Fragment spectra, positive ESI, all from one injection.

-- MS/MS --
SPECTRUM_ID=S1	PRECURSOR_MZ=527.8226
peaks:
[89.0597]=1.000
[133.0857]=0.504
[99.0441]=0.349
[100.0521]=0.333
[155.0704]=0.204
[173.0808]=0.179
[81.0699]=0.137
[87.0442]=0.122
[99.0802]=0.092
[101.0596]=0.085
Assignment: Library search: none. No confident formula. By mass alone: 173.0808 C8H13O4+, 155.0704 C8H11O3+, 133.0857 C6H13O3+, 101.0596 C5H9O2+, 99.0802 C6H11O+, 99.0441 C5H7O2+, 89.0597 C4H9O2+, 87.0442 C4H7O2+, 81.0699 C6H9+. Commonly read as 133.0857 (polyethylene glycol unit), 89.0597 (polyethylene glycol unit), though other structures fit. Retention time: 4.8 min.

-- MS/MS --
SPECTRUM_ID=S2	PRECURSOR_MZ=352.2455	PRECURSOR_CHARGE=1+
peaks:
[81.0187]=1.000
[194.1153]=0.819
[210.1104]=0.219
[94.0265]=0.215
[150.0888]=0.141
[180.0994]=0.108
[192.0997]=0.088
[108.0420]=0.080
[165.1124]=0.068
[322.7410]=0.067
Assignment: C18H35NNaO4+; most likely C18H35NO4 as [M+Na]+. No structure assigned. (p = 0.77). Retention time: 7.1 min.
Peak formulas, by exact mass: m/z 210.1104 C9H17NNaO3+ | m/z 194.1153 C9H17NNaO2+ | m/z 192.0997 C9H15NNaO2+ | m/z 180.0994 C8H15NNaO2+ | m/z 165.1124 C7H17O4+ | m/z 150.0888 C7H13NNaO+ | m/z 108.0420 C4H7NNaO+ | m/z 94.0265 C3H5NNaO+ | m/z 81.0187 CH5O4+
Possible structures for C18H35NO4 [M+Na]+ (probability): CCCCCCCCC1OOC(CCCCCCCC(N)=O)O1 (in silico): 0.19 | not listed: 0.81

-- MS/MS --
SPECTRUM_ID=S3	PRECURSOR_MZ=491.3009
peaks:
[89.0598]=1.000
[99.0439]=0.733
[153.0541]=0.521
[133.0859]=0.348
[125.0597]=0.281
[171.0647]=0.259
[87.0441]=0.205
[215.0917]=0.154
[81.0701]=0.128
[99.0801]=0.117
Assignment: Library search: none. Formula candidates: C28H43O7+, score 0.30. By mass alone: 153.0541 C8H9O3+, 133.0859 C6H13O3+, 125.0597 C7H9O2+, 99.0801 C6H11O+, 99.0439 C5H7O2+, 89.0598 C4H9O2+, 87.0441 C4H7O2+, 81.0701 C6H9+. Commonly read as 133.0859 (polyethylene glycol unit), 89.0598 (polyethylene glycol unit), though other structures fit. Retention time: 4.7 min.

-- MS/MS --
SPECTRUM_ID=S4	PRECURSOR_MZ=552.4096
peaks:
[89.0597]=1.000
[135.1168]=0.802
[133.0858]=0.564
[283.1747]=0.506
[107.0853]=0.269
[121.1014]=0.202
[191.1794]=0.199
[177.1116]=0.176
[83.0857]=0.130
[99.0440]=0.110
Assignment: Best ion formula, uncertain: C28H58NO9+. (p = 0.64). Retention time: 5.7 min.
Peak formulas, by exact mass: m/z 283.1747 C12H27O7+ | m/z 191.1794 C14H23+ | m/z 177.1116 C8H17O4+ | m/z 135.1168 C10H15+ | m/z 133.0858 C6H13O3+ | m/z 121.1014 C9H13+ | m/z 107.0853 C8H11+ | m/z 99.0440 C5H7O2+ | m/z 89.0597 C4H9O2+ | m/z 83.0857 C6H11+

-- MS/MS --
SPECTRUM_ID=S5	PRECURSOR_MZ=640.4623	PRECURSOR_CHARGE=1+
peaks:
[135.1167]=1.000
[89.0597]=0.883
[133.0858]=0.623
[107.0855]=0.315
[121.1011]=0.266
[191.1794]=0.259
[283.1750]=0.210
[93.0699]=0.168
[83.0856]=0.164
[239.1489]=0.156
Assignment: Best ion formula, uncertain: C32H66NO11+. This spectrum alone may not be enough to confirm it. (p = 0.78). Retention time: 5.7 min.
Peak formulas, by exact mass: m/z 283.1750 C12H27O7+ | m/z 239.1489 C10H23O6+ | m/z 191.1794 C14H23+ | m/z 135.1167 C10H15+ | m/z 133.0858 C6H13O3+ | m/z 121.1011 C9H13+ | m/z 107.0855 C8H11+ | m/z 93.0699 C7H9+ | m/z 89.0597 C4H9O2+ | m/z 83.0856 C6H11+

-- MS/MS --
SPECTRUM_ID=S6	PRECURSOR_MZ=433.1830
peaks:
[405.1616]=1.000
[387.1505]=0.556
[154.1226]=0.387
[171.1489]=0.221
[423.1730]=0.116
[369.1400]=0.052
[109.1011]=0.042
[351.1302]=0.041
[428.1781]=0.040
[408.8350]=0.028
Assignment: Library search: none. No confident formula. By mass alone: 171.1489 C9H19N2O+, 154.1226 C9H16NO+. Retention time: 6.0 min.

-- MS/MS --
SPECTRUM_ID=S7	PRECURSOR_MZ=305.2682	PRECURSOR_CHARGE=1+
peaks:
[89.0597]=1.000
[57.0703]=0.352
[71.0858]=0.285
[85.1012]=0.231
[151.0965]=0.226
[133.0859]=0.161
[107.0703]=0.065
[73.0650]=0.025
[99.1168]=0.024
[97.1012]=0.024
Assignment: [M+H]+ of C17H36O4; probably 2-[2-(2-undecoxyethoxy)ethoxy]ethanol, CCCCCCCCCCCOCCOCCOCCO or a near isomer. Likely class: Organooxygen compounds. (p = 0.71). Retention time: 6.8 min.
Peak formulas, by exact mass: m/z 151.0965 C6H15O4+ | m/z 107.0703 C4H11O3+ | m/z 85.1012 C6H13+ | m/z 71.0858 C5H11+ | m/z 57.0703 C4H9+
Possible structures for C17H36O4 [M+H]+ (probability): 2-[2-(2-undecoxyethoxy)ethoxy]ethanol, CCCCCCCCCCCOCCOCCOCCO: 0.71 | 2-[2-[2-(2-methyldecoxy)ethoxy]ethoxy]ethanol, CCCCCCCCC(C)COCCOCCOCCO: 0.04 | not listed: 0.25

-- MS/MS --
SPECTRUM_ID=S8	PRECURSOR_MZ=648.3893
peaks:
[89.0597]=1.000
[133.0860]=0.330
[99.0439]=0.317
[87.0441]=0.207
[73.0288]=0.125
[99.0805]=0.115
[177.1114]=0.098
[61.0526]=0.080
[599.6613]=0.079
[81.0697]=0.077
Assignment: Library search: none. No confident formula. By mass alone: 133.0860 C6H13O3+, 99.0805 C6H11O+, 99.0439 C5H7O2+, 89.0597 C4H9O2+, 87.0441 C4H7O2+, 81.0697 C6H9+, 73.0288 C3H5O2+. Commonly read as 133.0860 (polyethylene glycol unit), 89.0597 (polyethylene glycol unit), though other structures fit. Retention time: 5.3 min.

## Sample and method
Source given for the study: environmental samples
Acquired on: Q Exactive
Method: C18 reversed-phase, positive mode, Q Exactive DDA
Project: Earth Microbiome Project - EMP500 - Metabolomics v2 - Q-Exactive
